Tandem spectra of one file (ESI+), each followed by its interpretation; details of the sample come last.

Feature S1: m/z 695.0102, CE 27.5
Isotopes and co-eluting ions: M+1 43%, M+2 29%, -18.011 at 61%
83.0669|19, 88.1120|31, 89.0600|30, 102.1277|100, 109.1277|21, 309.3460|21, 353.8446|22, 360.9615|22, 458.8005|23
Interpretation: Small ions: 102.1277 C6H16N+, 89.0600 C4H9O2+, 88.1120 C5H14N+. Elutes at 1625 s.

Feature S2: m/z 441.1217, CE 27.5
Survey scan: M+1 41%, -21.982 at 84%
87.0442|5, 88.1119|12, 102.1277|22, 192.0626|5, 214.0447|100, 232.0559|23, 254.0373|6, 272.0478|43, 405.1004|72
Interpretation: Losses from the precursor: 2 H2O to 405.1004. Small ions: 102.1277 C6H16N+, 88.1119 C5H14N+. Elutes at 1622 s.

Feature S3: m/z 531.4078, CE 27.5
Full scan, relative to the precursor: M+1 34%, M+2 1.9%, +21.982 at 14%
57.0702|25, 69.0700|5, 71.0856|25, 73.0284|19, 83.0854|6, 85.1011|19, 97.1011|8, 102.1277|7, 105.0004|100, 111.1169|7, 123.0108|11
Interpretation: [M+H]+ of C30H58O5S; probably CCCCCCCCCCCCOC(=O)CCSCCC(=O)OCCCCCCC(O)CCCCC or a near isomer. Class: Carboxylic acids and derivatives. (p = 0.86). Elutes at 1629 s.
Ranked candidates for C30H58O5S [M+H]+: 0.30 Didodecyl 3,3'-sulphinylbispropionate, CCCCCCCCCCCCOC(=O)CC[S+]([O-])CCC(=O)OCCCCCCCCCCCC; 0.05 CCCCCCCCCCCCOC(=O)CCSCCC(=O)OCCCCCCC(O)CCCCC; 0.04 CCCCCCCCCCCCOC(=O)CCSCC(O)C(=O)OCCCCCCCCCCCC; 0.03 CC(C)CCCCCCCCCOC(=O)CC[S+]([O-])CCC(=O)OCCCCCCCCCC(C)C (in silico); 0.03 CCCCCCCCCCCCOC(=O)CCSCCC(=O)OCCCCCCCCCCCCO (in silico); 0.55 not listed
Peak assignments: 57.0702 C4H9+; 69.0700 C5H9+; 71.0856 C5H11+; 73.0284 C3H5O2+; 83.0854 C6H11+; 85.1011 C6H13+; 97.1011 C7H13+; 105.0004 C3H5O2S+; 111.1169 C8H15+; 123.0108 C3H7O3S+

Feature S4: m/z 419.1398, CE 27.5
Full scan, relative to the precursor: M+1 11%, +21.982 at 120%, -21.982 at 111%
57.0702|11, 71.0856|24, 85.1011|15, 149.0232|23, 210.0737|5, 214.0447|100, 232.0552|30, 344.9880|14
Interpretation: Ion formula probably C16H21F6N2O4+. This spectrum alone may not be enough to confirm it. (p = 0.52). Elutes at 1623 s.
Peak assignments: 57.0702 C4H9+; 71.0856 C5H11+; 85.1011 C6H13+; 149.0232 C8H5O3+; 210.0737 C8H11F3NO2+; 232.0552 C8H8F6N+

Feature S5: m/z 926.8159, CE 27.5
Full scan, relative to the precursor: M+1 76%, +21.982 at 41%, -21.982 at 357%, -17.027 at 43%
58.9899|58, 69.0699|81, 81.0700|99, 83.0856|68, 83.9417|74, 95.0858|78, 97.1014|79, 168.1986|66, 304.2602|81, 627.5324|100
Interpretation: Ion formula probably C59H108NO6+. Elutes at 1621 s.
Peak assignments: 69.0699 C5H9+; 81.0700 C6H9+; 83.0856 C6H11+; 95.0858 C7H11+; 97.1014 C7H13+; 627.5324 C41H71O4+

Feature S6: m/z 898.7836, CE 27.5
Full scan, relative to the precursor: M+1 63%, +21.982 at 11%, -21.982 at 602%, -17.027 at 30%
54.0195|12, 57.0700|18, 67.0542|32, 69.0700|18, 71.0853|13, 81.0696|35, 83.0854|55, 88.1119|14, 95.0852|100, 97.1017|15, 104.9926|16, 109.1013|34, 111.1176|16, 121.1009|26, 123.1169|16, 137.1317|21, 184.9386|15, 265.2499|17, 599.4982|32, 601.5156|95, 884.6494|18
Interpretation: Ion formula probably C57H104NO6+. Elutes at 1627 s.
Peak assignments: 57.0700 C4H9+; 67.0542 C5H7+; 69.0700 C5H9+; 71.0853 C5H11+; 81.0696 C6H9+; 83.0854 C6H11+; 95.0852 C7H11+; 97.1017 C7H13+; 109.1013 C8H13+; 111.1176 C8H15+; 121.1009 C9H13+; 123.1169 C9H15+; 137.1317 C10H17+

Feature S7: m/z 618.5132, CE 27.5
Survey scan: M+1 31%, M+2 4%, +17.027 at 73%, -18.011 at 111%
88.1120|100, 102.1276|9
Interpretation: Small ions: 102.1276 C6H16N+, 88.1120 C5H14N+. Elutes at 1626 s.

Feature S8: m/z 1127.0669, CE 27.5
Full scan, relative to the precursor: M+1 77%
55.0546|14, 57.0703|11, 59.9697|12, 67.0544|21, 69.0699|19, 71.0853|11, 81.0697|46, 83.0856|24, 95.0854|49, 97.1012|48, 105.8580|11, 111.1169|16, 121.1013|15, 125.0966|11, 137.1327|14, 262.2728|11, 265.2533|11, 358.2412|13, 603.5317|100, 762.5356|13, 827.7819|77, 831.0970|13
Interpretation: Ion formula probably C73H140NO6+. (p = 0.74). Elutes at 1629 s.
Peak assignments: 55.0546 C4H7+; 57.0703 C4H9+; 67.0544 C5H7+; 69.0699 C5H9+; 71.0853 C5H11+; 81.0697 C6H9+; 83.0856 C6H11+; 95.0854 C7H11+; 97.1012 C7H13+; 111.1169 C8H15+; 121.1013 C9H13+; 125.0966 C8H13O+; 137.1327 C10H17+; 827.7819 C55H103O4+

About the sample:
Acquired on: Thermo Q Exactive Orbitrap
Run type: pooled QC
Method: positive mode
Sample: treatment: Control Diet; sample source: Heart; chromatography: Reversed phase; Imtakt Cadenza CD-C18 (150 x 2.1mm, 3um); genotype: WT
Project: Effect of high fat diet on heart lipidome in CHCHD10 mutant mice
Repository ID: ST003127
